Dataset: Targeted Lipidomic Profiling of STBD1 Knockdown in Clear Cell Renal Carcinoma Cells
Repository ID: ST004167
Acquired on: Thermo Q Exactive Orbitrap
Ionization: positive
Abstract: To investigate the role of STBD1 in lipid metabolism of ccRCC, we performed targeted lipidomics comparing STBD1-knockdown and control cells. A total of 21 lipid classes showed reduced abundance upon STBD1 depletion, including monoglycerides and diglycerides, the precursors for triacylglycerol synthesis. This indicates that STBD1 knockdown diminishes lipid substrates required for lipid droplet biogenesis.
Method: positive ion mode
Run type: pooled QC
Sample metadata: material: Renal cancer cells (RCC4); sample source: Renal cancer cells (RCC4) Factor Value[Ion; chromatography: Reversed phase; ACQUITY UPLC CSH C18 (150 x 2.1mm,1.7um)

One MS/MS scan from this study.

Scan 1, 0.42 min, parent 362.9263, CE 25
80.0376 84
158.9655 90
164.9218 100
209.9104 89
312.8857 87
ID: Reads as inorganic or metal-containing ion.
